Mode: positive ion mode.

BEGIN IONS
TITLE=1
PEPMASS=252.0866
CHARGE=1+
87.008 2
103.054 1
118.065 5 C8H8N+
120.081 99 C8H10N+ phenylalanine immonium
121.084 9
146.060 13 C9H8NO+
147.064 1
166.086 4
188.071 37 C11H10NO2+ loss of CH2O2 + H2O
189.074 4
192.066 2
206.081 100 C11H12NO3+ loss of CH2O2
207.085 13
234.076 1
END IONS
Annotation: Likely n-carboxyacetyl-d-phenylalanine, O=C(O)CC(=O)NC(Cc1ccccc1)C(=O)O (C12H13NO5, [M+H]+). Class: Carboxylic acids and derivatives. Estimated probability 0.75. Eluted at 155 s.
Structure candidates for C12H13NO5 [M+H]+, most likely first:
n-carboxyacetyl-d-phenylalanine, O=C(O)CC(=O)NC(Cc1ccccc1)C(=O)O (75%)
other (25%)

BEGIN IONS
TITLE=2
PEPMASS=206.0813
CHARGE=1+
84.960 9
89.023 16 C3H5O3+
95.086 9
103.054 5 C8H7+
107.086 5 C8H11+ loss of C3HNO3
118.065 16 C8H8N+ loss of C3H4O3
119.086 5 C9H11+ loss of C2HNO3
120.081 100 C8H10N+ loss of C3H2O3
121.084 7
121.101 6
123.081 11 C8H11O+ loss of C3HNO2
133.101 5
145.101 5
146.060 10 C9H8NO+ loss of C2H4O2
147.081 6 C10H11O+ loss of CHNO2
147.117 6
149.096 21
165.128 6
184.970 5
188.071 12 C11H10NO2+ loss of H2O
189.128 5
206.082 9 precursor
END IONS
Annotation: Best ion formula, uncertain: C11H12NO3+. Possibly formed in the source. Estimated probability 0.86. Eluted at 155 s.

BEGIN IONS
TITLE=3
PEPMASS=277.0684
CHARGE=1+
69.070 3 C5H9+
86.096 3
95.085 3 C7H11+
97.065 8 C6H9O+
99.044 5 C5H7O2+
101.060 7 C5H9O2+
111.080 3 C7H11O+
115.075 6 C6H11O2+
120.081 5
125.060 3 C7H9O2+
127.112 3
129.052 75 C4H10NaO3+
130.056 3
141.128 6
181.122 4
193.044 3
209.039 7
211.034 10
215.164 4
221.076 4
237.034 16
277.068 100 precursor
END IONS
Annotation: Likely formula C12H14O6 ([M+Na]+, ion C12H14NaO6+). Another ion of the same compound would help confirm this. Estimated probability 0.84. Eluted at 160 s.

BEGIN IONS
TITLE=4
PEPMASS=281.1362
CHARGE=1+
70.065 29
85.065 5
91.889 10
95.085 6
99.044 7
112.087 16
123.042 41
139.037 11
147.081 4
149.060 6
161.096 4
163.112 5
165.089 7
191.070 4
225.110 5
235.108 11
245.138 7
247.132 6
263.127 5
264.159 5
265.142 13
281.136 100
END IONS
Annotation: Neutral losses: H2O to 263.127. Fragments with one fitting formula: 112.087 C5H10N3+, 99.044 C5H7O2+, 95.085 C7H11+, 85.065 C5H9O+, 70.065 C4H8N+. Commonly read as 70.065 (proline immonium), though other structures fit. Eluted at 164 s.

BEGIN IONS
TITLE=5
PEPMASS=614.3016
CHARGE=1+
71.049 14 C4H7O+
85.028 17 C4H5O2+
121.065 32 C8H9O+
139.076 12 C8H11O2+
147.117 11 C11H15+
157.086 11 C8H13O3+
167.070 60 C9H11O3+
175.112 12 C12H15O+
181.050 39 C9H9O4+
193.123 16 C12H17O2+
207.138 11 C13H19O2+
211.133 14 C12H19O3+
217.122 62 C14H17O2+
218.125 14
233.081 19 C13H13O4+
235.133 79 C14H19O3+
236.136 11
253.143 100 C14H21O4+
254.147 14
271.154 17 C14H23O5+
289.164 22 C14H25O6+
417.154 13
END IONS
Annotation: Tentatively CC(CC=CCC(C)C(CC(=O)O)OC1OC(COC2OC(C)C(O)C(O)C2O)C(O)C(O)C1O)C(O)CC(=O)O or a related isomer (C26H44O15, [M+NH4]+). Estimated probability 0.51. Eluted at 165 s.
Structure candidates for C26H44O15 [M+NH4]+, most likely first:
CC(CC=CCC(C)C(CC(=O)O)OC1OC(COC2OC(C)C(O)C(O)C2O)C(O)C(O)C1O)C(O)CC(=O)O (12%)
other (88%)

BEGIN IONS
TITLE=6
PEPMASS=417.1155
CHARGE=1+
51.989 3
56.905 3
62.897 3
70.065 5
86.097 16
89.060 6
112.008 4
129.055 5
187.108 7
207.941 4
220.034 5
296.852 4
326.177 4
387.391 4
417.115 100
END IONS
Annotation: Fragments with one fitting formula: 129.055 C6H9O3+, 89.060 C4H9O2+, 86.097 C5H12N+, 70.065 C4H8N+. Commonly read as 89.060 (polyethylene glycol unit), 86.097 (leucine or isoleucine immonium), 70.065 (proline immonium), though other structures fit. Eluted at 169 s.

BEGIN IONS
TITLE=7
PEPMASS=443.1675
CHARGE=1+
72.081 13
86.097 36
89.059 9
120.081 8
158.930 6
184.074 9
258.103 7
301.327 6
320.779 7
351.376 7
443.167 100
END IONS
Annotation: Fragments with one fitting formula: 120.081 C8H10N+, 89.059 C4H9O2+, 86.097 C5H12N+, 72.081 C4H10N+. Commonly read as 120.081 (phenylalanine immonium), 89.059 (polyethylene glycol unit), though other structures fit. Eluted at 170 s.

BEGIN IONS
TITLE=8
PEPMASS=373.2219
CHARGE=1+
69.070 7 C5H9+
83.049 7 C5H7O+
95.086 18 C7H11+
107.086 9 C8H11+
109.065 7 C7H9O+
109.101 71 C8H13+
110.105 8
119.086 43 C9H11+
121.101 11 C9H13+
123.081 11 C8H11O+
133.101 13 C10H13+
135.117 100 C10H15+
136.121 10
137.096 18 C9H13O+
149.133 7 C11H17+
151.112 7 C10H15O+
151.148 11 C11H19+
175.148 64 C13H19+
193.159 70 C13H21O+
194.162 10
211.169 48 C13H23O2+
212.173 7
END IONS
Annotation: Likely formula C19H32O7 ([M+H]+, ion C19H33O7+). Class: Fatty Acyls. Estimated probability 0.98. Eluted at 180 s.
Structure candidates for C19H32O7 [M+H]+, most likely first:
CC1=CC(=O)CC(C)(C)C1CCC(C)OC1OC(CO)C(O)C(O)C1O (12%)
other (88%)

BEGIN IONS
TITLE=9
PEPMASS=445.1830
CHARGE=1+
58.042 4
73.029 25 C3H5O2+
73.065 3
80.055 15
85.028 4
86.096 3
87.044 15 C4H7O2+
89.060 100 C4H9O2+
90.063 4
97.028 4
102.068 11
115.039 6 C5H7O3+
124.081 8
131.070 3
133.050 3
133.086 48 C6H13O3+
146.094 4
155.099 3
177.112 15 C8H17O4+
180.102 3
221.138 3
445.183 46 precursor
END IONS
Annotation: Best ion formula, uncertain: C22H30NaO8+. This scan alone may not settle the call. Estimated probability 0.81. Eluted at 181 s.

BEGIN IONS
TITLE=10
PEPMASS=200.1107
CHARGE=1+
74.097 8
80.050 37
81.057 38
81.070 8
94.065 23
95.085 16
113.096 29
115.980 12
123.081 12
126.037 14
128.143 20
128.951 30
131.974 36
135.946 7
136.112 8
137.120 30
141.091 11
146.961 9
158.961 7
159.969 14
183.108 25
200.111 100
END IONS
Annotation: Fragments with one fitting formula: 136.112 C9H14N+, 128.143 C8H18N+, 123.081 C8H11O+, 113.096 C7H13O+, 95.085 C7H11+, 94.065 C6H8N+, 81.070 C6H9+, 80.050 C5H6N+, 74.097 C4H12N+. Eluted at 197 s.

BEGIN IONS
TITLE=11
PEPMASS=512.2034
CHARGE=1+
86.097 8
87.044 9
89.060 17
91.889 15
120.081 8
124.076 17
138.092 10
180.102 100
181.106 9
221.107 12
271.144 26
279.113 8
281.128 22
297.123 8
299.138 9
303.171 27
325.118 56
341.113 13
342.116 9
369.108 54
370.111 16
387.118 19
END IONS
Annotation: Fragments with one fitting formula: 138.092 C8H12NO+, 124.076 C7H10NO+, 120.081 C8H10N+, 89.060 C4H9O2+, 87.044 C4H7O2+, 86.097 C5H12N+. Commonly read as 89.060 (polyethylene glycol unit), though other structures fit. Eluted at 198 s.

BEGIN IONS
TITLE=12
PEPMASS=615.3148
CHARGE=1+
134.097 5 C9H12N+
146.058 8 C7H9NNaO+
148.073 39 C7H11NNaO+
158.094 6 C9H13NNa+
189.076 5
190.084 39 C9H13NNaO2+
202.084 100 C10H13NNaO2+
203.088 4
281.162 8 C16H22N2NaO+
307.141 4
313.152 15 C16H22N2NaO3+
315.168 27 C16H24N2NaO3+
321.157 4
325.152 12 C17H22N2NaO3+
327.168 13 C17H24N2NaO3+
365.147 6
366.154 11 C16H22N4O6+•
367.162 9
490.232 7 C26H33N3NaO5+
491.236 6
492.247 13 C26H35N3NaO5+
615.315 10 precursor
END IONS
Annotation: Tentatively Urobilinogen, CCC1=C(C)C(Cc2[nH]c(Cc3[nH]c(CC4NC(=O)C(C)=C4CC)c(C)c3CCC(=O)O)c(CCC(=O)O)c2C)NC1=O (C33H44N4O6, [M+Na]+). Class: Tetrapyrroles and derivatives. Estimated probability 0.63. Eluted at 202 s.
Structure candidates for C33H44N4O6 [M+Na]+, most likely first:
Urobilinogen, CCC1=C(C)C(Cc2[nH]c(Cc3[nH]c(CC4NC(=O)C(C)=C4CC)c(C)c3CCC(=O)O)c(CCC(=O)O)c2C)NC1=O (63%)
CCC1=C(C)C(Cc2[nH]c(Cc3[nH]c(CC4NC(=O)C(CC)=C4C)c(C)c3CCC(=O)O)c(CCC(=O)O)c2C)NC1=O (4%)
other (33%)

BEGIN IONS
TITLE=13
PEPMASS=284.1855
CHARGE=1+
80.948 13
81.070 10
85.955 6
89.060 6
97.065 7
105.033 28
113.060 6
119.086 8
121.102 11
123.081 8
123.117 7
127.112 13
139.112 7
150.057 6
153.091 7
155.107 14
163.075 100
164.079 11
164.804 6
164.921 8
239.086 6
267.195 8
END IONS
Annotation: Likely formula C15H22O4 ([M+NH4]+, ion C15H26NO4+). Some main peaks are unassigned, so the spectrum may be mixed. Eluted at 224 s.

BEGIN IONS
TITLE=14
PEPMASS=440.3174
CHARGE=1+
55.055 7 C4H7+
57.034 3 C3H5O+
59.050 21 C3H7O+
81.869 3
83.086 9 C6H11+
90.977 8
107.086 3 C8H11+
115.075 6 C6H11O2+
117.091 4 C6H13O2+
124.076 7 C7H10NO+
125.084 3
126.091 10 C7H12NO+
149.041 3
171.116 3 C13H15+
175.133 3 C9H19O3+
197.079 7
211.094 5
267.120 9
315.206 10
341.248 4 C23H33O2+ loss of C5H9NO
369.242 5 C24H33O3+ loss of C4H9N
440.316 100 precursor
END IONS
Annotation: Best ion formula, uncertain: C28H42NO3+. This scan alone may not settle the call. Estimated probability 0.72. Eluted at 227 s.

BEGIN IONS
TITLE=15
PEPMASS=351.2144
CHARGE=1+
62.066 6
66.079 7
79.054 9 C6H7+
83.086 9 C6H11+
90.977 15
95.086 9 C7H11+
97.065 8 C6H9O+
99.044 11 C5H7O2+
101.060 9 C5H9O2+
107.086 14 C8H11+
109.102 11 C8H13+
111.081 9 C7H11O+
123.081 8 C8H11O+
127.076 8 C7H11O2+
145.101 11 C11H13+
147.117 12 C11H15+
149.096 9 C10H13O+
152.098 7
197.133 8 C15H17+
199.149 9
333.205 13 C18H30NaO4+ loss of H2O
351.214 100 precursor
END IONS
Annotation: Best ion formula, uncertain: C18H32NaO5+. Another ion of the same compound would help confirm this. Estimated probability 0.87. Eluted at 229 s.

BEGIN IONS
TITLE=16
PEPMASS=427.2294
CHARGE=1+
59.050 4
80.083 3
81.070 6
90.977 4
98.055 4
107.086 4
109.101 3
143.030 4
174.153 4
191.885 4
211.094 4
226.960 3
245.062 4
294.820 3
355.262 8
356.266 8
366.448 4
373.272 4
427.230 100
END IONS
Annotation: Best ion formula, uncertain: C20H36NaO8+. This scan alone may not settle the call. Eluted at 234 s.

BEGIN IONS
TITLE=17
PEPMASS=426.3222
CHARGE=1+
91.888 8
93.070 12 C7H9+
95.085 7 C7H11+
101.060 7 C5H9O2+
105.070 7 C8H9+
109.101 11 C8H13+
119.086 6 C9H11+
133.101 7 C10H13+
145.101 13 C11H13+
147.118 7 C11H15+
149.133 8 C11H17+
159.117 13 C12H15+
245.153 8
247.170 12
255.211 6
301.155 15
355.263 100 C24H35O2+ loss of H9NO3
356.267 34
373.274 40 C24H37O3+ loss of 2 H2O + NH3
374.277 15
375.254 6
411.820 6
END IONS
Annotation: Tentatively cholic acid, CC(CCC(=O)O)C1CCC2C3C(O)CC4CC(O)CCC4(C)C3CC(O)C12C or a related isomer (C24H40O5, [M+NH4]+). Class: Steroids and steroid derivatives. Estimated probability 0.56. Eluted at 237 s.
Structure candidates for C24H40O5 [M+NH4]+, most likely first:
cholic acid, CC(CCC(=O)O)C1CCC2C3C(O)CC4CC(O)CCC4(C)C3CC(O)C12C (26%)
Muricholic acid, CC(CCC(=O)O)C1CCC2C3C(O)C(O)C4CC(O)CCC4(C)C3CCC12C (12%)
1beta,3alpha,7alpha-Trihydroxy-5beta-cholan-24-oic Acid, CC(CCC(=O)O)C1CCC2C3C(O)CC4CC(O)CC(O)C4(C)C3CCC12C (3%)
avicholic acid, CC(CCC(=O)O)C1C(O)CC2C3C(O)CC4CC(O)CCC4(C)C3CCC21C (3%)
CC(CCC(=O)O)C1CC(O)C2C3CCC4CC(O)CCC4(C)C3C(O)CC12C (3%)
other (53%)

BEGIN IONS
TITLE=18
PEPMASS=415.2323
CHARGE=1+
55.055 11 C4H7+
69.034 6 C4H5O+
79.054 9 C6H7+
81.070 5 C6H9+
83.086 16 C6H11+
97.101 51 C7H13+
107.086 15 C8H11+
119.086 6 C9H11+
125.096 57 C8H13O+
135.081 7 C9H11O+
161.132 5 C12H17+
171.101 16 C9H15O3+
184.116 17
189.112 37 C9H17O4+
216.105 7
224.110 6
227.128 34 C12H19O4+
230.121 100
231.124 6
242.121 32
288.126 35
415.233 16 precursor
END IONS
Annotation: Composition C21H35O8+; not identified further. This scan alone may not settle the call. Estimated probability 0.91. Eluted at 244 s.

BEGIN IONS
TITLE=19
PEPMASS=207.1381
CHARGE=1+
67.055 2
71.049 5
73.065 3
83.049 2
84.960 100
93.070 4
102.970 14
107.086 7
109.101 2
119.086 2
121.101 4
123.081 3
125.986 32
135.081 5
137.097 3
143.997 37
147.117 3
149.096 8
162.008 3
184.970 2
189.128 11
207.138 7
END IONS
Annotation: Best ion formula, uncertain: C13H19O2+. The call may need more than this one scan. Some main peaks are unassigned, so the spectrum may be mixed. Eluted at 250 s.

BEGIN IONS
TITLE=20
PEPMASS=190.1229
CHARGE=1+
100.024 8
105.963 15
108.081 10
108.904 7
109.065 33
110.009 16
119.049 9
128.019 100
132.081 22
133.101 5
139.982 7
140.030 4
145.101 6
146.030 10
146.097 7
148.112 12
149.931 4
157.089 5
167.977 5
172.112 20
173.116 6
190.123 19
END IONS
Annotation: Likely formula C12H15NO ([M+H]+, ion C12H16NO+). Some main peaks are unassigned, so the spectrum may be mixed. Eluted at 252 s.

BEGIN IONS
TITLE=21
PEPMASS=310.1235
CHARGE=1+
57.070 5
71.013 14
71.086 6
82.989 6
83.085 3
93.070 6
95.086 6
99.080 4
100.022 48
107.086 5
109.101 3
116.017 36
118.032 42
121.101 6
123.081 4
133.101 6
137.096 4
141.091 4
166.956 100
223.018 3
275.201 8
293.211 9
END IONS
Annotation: Fragments with one fitting formula: 133.101 C10H13+, 121.101 C9H13+, 107.086 C8H11+, 95.086 C7H11+, 93.070 C7H9+, 71.086 C5H11+, 71.013 C3H3O2+. Eluted at 253 s.

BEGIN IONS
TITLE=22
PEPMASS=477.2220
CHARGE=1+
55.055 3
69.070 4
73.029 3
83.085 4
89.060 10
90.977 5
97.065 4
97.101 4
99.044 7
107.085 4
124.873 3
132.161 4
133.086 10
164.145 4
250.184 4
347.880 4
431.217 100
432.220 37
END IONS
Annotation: Neutral losses: CH2O2 to 431.217. Fragments with one fitting formula: 133.086 C6H13O3+, 99.044 C5H7O2+, 89.060 C4H9O2+. Eluted at 278 s.

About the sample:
Sample origin: Homo sapiens
Instrument: Q Exactive
Clinical group: schizophrenia
Material: stool
Method: positive mode, Q Exactive
Data set: Schizophrenia and aging study
Tags: Metabolomics, Stool, LC/MS
